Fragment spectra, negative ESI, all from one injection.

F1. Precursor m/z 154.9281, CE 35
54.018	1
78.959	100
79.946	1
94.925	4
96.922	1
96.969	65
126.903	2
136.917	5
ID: Likely inorganic or metal-containing ion. (p = 0.80). Observed at 43 s.

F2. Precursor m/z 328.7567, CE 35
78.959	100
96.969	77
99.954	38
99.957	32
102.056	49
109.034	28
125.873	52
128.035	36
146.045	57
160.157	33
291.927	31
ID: Likely inorganic or metal-containing ion. This scan alone may not settle the call. (p = 0.78). Observed at 43 s.

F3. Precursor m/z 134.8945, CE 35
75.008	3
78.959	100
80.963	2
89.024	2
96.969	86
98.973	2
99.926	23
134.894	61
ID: Likely inorganic or metal-containing ion. (p = 0.80). Observed at 43 s.

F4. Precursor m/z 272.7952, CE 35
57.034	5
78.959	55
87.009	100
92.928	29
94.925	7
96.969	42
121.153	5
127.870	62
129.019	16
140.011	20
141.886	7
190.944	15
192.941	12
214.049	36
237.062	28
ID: Likely inorganic or metal-containing ion. This scan alone may not settle the call. (p = 0.78) The spectrum may be mixed. Observed at 43 s.

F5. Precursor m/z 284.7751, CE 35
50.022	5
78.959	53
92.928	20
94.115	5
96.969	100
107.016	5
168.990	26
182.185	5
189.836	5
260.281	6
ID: Likely inorganic or metal-containing ion. (p = 0.80) The spectrum may be mixed. Observed at 43 s.

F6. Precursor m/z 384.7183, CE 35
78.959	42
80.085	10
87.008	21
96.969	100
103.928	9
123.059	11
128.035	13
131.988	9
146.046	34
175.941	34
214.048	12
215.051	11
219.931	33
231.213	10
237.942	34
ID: Likely inorganic or metal-containing ion. (p = 0.80). Observed at 44 s.

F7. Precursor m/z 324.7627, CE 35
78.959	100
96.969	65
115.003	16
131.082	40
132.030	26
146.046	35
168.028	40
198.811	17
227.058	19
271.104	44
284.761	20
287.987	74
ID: Likely inorganic or metal-containing ion. This scan alone may not settle the call. (p = 0.78). Observed at 44 s.

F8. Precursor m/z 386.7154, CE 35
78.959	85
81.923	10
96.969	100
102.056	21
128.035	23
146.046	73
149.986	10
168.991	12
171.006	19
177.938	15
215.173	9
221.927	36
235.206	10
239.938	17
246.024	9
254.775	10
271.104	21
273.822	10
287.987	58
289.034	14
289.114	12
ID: Likely inorganic or metal-containing ion. This scan alone may not settle the call. (p = 0.78). Observed at 44 s.

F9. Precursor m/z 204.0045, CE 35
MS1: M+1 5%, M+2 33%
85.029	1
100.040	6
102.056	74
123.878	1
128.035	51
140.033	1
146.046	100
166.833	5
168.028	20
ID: Likely inorganic or metal-containing ion. This scan alone may not settle the call. (p = 0.78). Observed at 44 s.

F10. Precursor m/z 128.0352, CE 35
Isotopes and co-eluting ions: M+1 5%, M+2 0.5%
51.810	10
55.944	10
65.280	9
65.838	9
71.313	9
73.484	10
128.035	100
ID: Composition C5H6NO3-; not identified further. This ion alone may not settle the call. Observed at 44 s.

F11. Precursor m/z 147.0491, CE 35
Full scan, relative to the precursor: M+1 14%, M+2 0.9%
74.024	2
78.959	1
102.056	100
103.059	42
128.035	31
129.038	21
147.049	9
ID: [M-H]- of C5H9NO4, probably glutamic acid, NC(CCC(=O)O)C(=O)O. Likely class: Carboxylic acids and derivatives. What was isolated is the M+1 isotope of that ion. (p = 0.81). Observed at 45 s.

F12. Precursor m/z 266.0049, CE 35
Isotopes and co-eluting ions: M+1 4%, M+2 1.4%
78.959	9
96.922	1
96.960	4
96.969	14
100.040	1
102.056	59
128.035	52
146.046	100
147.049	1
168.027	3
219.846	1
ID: Best ion formula, uncertain: C5H10NNaO8P-. Likely class: Carboxylic acids and derivatives. This ion alone may not settle the call. (p = 0.70). Observed at 45 s.
Peak formulas, by exact mass: 78.959: O3P-; 96.969: H2O4P-; 102.056: C4H8NO2-; 128.035: C5H6NO3-; 146.046: C5H8NO4-

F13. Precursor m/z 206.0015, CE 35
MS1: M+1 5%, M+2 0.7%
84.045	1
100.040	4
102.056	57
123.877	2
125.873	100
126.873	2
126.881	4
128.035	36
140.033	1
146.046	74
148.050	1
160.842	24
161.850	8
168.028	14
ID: No confident formula. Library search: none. Observed at 45 s.

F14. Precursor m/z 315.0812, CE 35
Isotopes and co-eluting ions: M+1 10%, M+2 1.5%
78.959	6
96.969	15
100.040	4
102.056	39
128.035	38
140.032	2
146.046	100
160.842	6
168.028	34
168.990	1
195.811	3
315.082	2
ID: No confident formula. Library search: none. Observed at 45 s.

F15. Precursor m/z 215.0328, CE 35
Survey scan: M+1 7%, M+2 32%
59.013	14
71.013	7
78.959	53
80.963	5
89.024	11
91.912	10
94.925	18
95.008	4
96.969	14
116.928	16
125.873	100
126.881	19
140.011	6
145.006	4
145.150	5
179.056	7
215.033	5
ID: Best ion formula, uncertain: C5H12O7P-. Much of the strong signal is not assigned to this ion. Observed at 45 s.

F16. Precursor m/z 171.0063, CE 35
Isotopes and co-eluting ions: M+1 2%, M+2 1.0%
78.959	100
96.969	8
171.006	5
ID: Tentatively Glycerol 3-phosphate, O=P(O)(O)OCC(O)CO (C3H9O6P, [M-H]-). (p = 0.53). Observed at 45 s.
Chance of each structure for C3H9O6P [M-H]-: Glycerol 3-phosphate, O=P(O)(O)OCC(O)CO 53%; Glycerol 2-phosphate, O=P(O)(O)OC(CO)CO 23%; other 24%
Peak formulas, by exact mass: 78.959: O3P- loss of C3H8O3; 96.969: H2O4P- loss of C3H6O2; 171.006: C3H8O6P- (precursor)

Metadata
Organism or sample type: Vibrio cholerae
MS platform: Thermo Fusion Orbitrap
Study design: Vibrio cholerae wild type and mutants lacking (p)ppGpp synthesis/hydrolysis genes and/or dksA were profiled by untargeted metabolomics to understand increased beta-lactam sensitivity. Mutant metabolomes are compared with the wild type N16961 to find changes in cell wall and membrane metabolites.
This injection: material: bacterial cells; strain: N16961 background; method: rp neg
Data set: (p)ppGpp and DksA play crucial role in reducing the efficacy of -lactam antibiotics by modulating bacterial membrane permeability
